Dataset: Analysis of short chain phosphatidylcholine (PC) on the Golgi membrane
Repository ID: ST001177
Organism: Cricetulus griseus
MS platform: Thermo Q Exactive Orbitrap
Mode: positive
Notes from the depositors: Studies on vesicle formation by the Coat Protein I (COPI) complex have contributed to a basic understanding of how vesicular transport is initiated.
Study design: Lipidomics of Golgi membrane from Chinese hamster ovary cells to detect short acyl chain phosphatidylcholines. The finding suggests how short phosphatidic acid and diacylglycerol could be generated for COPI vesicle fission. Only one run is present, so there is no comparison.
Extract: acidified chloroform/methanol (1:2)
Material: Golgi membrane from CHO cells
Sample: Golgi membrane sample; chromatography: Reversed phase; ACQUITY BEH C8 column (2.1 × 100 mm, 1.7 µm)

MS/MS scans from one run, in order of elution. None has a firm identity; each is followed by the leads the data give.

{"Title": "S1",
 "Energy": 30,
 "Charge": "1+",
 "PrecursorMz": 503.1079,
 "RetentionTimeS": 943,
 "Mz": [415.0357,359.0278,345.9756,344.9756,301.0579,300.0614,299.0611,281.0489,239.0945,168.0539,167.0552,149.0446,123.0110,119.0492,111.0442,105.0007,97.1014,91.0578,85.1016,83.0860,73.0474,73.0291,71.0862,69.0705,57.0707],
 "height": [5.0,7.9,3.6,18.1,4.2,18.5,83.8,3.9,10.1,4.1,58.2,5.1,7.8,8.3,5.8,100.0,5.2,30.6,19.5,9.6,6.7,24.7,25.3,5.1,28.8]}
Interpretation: By mass alone: 111.0442 C6H7O2+, 97.1014 C7H13+, 85.1016 C6H13+, 83.0860 C6H11+, 73.0291 C3H5O2+, 71.0862 C5H11+, 69.0705 C5H9+. No confident formula. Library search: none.

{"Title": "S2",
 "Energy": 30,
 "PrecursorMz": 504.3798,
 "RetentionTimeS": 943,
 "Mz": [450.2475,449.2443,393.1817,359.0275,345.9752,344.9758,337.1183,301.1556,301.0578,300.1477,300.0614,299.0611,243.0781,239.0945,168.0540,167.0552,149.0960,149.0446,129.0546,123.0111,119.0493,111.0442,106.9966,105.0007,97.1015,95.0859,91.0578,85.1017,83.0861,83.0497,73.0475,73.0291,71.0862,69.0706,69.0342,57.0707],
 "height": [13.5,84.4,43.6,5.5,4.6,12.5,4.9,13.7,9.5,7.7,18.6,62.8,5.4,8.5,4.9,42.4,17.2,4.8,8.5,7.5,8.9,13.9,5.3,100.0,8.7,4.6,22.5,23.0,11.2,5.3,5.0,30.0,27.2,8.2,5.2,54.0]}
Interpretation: By mass alone: 149.0960 C10H13O+, 129.0546 C6H9O3+, 111.0442 C6H7O2+, 97.1015 C7H13+, 85.1017 C6H13+, 83.0861 C6H11+, 83.0497 C5H7O+, 73.0291 C3H5O2+, 71.0862 C5H11+, 69.0706 C5H9+, 69.0342 C4H5O+. No confident formula. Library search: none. The spectrum may be mixed.

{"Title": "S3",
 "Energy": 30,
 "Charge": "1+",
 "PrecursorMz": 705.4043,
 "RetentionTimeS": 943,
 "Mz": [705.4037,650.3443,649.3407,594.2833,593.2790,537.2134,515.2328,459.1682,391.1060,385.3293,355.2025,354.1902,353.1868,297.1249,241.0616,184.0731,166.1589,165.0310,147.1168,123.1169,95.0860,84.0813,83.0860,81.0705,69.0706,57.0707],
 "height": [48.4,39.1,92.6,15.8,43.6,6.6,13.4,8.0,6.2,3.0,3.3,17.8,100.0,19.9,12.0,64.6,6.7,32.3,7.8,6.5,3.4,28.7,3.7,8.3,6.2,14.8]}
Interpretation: By mass alone: 166.1589 C11H20N+, 147.1168 C11H15+, 84.0813 C5H10N+, 81.0705 C6H9+, 69.0706 C5H9+. No confident formula. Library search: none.

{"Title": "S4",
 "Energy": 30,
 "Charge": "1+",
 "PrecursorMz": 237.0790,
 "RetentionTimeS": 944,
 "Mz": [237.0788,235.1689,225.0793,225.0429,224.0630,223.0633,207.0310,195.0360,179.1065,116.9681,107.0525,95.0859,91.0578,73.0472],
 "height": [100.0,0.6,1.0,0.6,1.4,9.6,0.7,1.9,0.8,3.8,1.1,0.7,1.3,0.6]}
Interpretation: Reads as siloxane background ion. Confidence 0.95.

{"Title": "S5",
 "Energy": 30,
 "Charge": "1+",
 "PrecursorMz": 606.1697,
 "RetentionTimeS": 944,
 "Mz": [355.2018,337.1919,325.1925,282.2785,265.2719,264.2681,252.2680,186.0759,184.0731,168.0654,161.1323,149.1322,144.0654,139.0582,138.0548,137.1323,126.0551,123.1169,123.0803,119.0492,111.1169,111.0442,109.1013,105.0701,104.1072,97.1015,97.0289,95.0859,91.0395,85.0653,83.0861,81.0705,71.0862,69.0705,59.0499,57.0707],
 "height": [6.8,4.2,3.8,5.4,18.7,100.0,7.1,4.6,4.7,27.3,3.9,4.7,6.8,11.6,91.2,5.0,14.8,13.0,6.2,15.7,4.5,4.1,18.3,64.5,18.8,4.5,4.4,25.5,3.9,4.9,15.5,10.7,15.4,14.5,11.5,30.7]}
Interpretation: By mass alone: 144.0654 C6H10NO3+, 138.0548 C7H8NO2+, 126.0551 C6H8NO2+, 123.0803 C8H11O+, 109.1013 C8H13+, 105.0701 C8H9+, 104.1072 C5H14NO+, 95.0859 C7H11+, 83.0861 C6H11+, 81.0705 C6H9+, 71.0862 C5H11+, 69.0705 C5H9+. Formula candidates: C21H36NO17S+, score 0.11. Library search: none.

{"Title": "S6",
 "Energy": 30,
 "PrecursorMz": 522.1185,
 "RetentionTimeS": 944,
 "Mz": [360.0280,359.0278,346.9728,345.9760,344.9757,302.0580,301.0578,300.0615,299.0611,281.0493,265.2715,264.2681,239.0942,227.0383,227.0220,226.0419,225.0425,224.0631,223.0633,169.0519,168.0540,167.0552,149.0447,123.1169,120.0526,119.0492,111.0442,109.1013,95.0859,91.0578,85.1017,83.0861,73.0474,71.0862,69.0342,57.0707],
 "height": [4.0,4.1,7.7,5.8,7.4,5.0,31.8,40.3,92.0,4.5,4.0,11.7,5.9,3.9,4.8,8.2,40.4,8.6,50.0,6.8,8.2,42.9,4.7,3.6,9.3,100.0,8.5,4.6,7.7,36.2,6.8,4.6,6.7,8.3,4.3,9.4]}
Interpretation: By mass alone: 111.0442 C6H7O2+, 95.0859 C7H11+, 85.1017 C6H13+, 71.0862 C5H11+. No confident formula. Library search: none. The spectrum may be mixed.

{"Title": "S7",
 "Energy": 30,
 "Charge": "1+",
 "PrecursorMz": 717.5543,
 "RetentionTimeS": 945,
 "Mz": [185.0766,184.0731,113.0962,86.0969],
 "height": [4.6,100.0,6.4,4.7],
 "annotation": ["","C5H15NO4P+","C7H13O+","C5H12N+"]}
Interpretation: Tentative composition C39H78N2O7P+.

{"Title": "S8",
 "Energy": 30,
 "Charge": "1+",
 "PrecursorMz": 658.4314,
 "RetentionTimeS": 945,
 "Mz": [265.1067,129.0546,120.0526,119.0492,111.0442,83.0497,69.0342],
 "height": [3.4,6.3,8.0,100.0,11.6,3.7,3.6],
 "annotation": ["","C6H9O3+","","C8H7O+","C6H7O2+","",""]}
Interpretation: Likely formula C38H56O8 ([M+NH4]+, ion C38H60NO8+). Confidence 0.78.

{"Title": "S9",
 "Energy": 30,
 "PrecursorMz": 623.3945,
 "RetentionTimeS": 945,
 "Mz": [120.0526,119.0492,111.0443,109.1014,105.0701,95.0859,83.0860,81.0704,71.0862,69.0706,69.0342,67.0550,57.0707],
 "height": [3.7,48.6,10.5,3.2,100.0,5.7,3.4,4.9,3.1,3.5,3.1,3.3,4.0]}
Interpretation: Formula candidates: C38H55O7+, score 0.80. If C38H55O7+: peaks explained: 119.0492 C8H7O+, 111.0443 C6H7O2+, 105.0701 C8H9+, 95.0859 C7H11+, 81.0704 C6H9+, 57.0707 C4H9+. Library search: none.

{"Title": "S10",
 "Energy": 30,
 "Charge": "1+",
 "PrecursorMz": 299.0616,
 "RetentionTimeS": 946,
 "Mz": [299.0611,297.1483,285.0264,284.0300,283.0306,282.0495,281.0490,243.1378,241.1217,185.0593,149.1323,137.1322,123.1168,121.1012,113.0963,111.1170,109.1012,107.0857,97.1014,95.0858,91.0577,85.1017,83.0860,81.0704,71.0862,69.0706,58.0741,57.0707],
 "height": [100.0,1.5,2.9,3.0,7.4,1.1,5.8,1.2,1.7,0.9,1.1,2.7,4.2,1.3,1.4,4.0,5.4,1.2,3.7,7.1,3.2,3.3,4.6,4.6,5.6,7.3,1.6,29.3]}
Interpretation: By mass alone: 97.1014 C7H13+, 95.0858 C7H11+, 85.1017 C6H13+, 83.0860 C6H11+, 81.0704 C6H9+, 71.0862 C5H11+, 69.0706 C5H9+. No confident formula. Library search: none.

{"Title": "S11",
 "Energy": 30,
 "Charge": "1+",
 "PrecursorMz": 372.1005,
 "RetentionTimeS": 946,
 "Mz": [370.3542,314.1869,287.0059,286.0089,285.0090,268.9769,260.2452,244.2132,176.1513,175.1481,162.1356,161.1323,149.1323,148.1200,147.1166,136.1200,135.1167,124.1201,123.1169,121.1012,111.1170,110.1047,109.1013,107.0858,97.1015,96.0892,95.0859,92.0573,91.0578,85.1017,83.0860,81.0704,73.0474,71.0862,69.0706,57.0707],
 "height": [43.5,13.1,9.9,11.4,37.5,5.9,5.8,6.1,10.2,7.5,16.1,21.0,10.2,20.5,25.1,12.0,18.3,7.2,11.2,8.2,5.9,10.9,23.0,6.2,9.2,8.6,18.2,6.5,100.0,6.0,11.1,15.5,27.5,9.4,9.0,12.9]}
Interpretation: By mass alone: 161.1323 C12H17+, 149.1323 C11H17+, 147.1166 C11H15+, 135.1167 C10H15+, 121.1012 C9H13+, 111.1170 C8H15+, 109.1013 C8H13+, 107.0858 C8H11+, 97.1015 C7H13+, 95.0859 C7H11+, 85.1017 C6H13+, 83.0860 C6H11+, 81.0704 C6H9+, 71.0862 C5H11+, 69.0706 C5H9+. No confident formula. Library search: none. The spectrum may be mixed.

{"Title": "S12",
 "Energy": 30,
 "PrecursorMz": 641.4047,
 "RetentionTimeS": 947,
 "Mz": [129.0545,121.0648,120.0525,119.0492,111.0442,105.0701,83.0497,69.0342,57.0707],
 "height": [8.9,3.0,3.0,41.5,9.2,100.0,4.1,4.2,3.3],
 "annotation": ["C6H9O3+","","","C8H7O+","C6H7O2+","C8H9+","C5H7O+","C4H5O+",""]}
Interpretation: Tentative composition C38H57O8+. This ion alone may not settle the call. Confidence 0.74.

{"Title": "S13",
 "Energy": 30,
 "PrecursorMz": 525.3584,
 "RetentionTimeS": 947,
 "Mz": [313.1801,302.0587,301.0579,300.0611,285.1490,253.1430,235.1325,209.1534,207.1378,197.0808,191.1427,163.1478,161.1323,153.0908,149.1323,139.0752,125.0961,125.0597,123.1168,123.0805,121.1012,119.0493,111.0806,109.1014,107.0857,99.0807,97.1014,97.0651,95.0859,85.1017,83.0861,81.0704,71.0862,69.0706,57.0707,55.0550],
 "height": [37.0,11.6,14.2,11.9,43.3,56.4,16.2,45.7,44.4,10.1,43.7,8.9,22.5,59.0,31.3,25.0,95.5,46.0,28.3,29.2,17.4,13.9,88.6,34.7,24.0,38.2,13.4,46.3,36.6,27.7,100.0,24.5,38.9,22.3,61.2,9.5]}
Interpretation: By mass alone: 161.1323 C12H17+, 149.1323 C11H17+, 125.0961 C8H13O+, 125.0597 C7H9O2+, 123.0805 C8H11O+, 121.1012 C9H13+, 111.0806 C7H11O+, 109.1014 C8H13+, 107.0857 C8H11+, 99.0807 C6H11O+, 97.1014 C7H13+, 97.0651 C6H9O+, 95.0859 C7H11+, 85.1017 C6H13+, 83.0861 C6H11+, 81.0704 C6H9+, 71.0862 C5H11+, 69.0706 C5H9+. No confident formula. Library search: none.

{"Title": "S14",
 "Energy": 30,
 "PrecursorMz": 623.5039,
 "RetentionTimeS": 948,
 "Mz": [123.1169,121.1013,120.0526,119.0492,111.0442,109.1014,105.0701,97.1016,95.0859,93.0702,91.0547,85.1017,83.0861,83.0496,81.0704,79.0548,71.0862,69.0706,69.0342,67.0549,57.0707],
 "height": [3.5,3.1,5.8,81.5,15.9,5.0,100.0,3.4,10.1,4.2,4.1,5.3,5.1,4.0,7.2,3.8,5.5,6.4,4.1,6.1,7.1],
 "annotation": ["","","","C8H7O+","C6H7O2+","C8H13+","C8H9+","","C7H11+","C7H9+","C7H7+","C6H13+","C6H11+","C5H7O+","C6H9+","","C5H11+","C5H9+","C4H5O+","C5H7+","C4H9+"]}
Interpretation: Tentative composition C41H67O4+. The spectrum may be mixed.

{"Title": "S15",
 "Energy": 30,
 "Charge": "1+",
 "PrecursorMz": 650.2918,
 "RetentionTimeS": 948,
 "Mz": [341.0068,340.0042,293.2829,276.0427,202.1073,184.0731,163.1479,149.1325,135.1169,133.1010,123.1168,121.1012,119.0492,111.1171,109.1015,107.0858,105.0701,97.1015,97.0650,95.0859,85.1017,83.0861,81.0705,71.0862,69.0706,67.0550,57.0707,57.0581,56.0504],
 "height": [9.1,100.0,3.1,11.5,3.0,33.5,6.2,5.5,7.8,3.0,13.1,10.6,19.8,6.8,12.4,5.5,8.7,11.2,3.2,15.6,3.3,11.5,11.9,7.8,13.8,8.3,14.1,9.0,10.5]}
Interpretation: By mass alone: 163.1479 C12H19+, 149.1325 C11H17+, 135.1169 C10H15+, 121.1012 C9H13+, 111.1171 C8H15+, 109.1015 C8H13+, 107.0858 C8H11+, 105.0701 C8H9+, 97.1015 C7H13+, 95.0859 C7H11+, 83.0861 C6H11+, 81.0705 C6H9+, 71.0862 C5H11+, 69.0706 C5H9+. No confident formula. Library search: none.

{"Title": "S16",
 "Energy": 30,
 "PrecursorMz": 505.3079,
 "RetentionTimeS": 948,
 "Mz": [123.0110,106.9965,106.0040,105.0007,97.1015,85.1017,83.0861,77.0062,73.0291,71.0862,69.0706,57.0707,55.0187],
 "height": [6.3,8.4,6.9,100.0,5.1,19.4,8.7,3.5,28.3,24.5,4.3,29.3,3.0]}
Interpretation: By mass alone: 97.1015 C7H13+, 85.1017 C6H13+, 83.0861 C6H11+, 73.0291 C3H5O2+, 71.0862 C5H11+. No confident formula. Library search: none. The spectrum may be mixed.
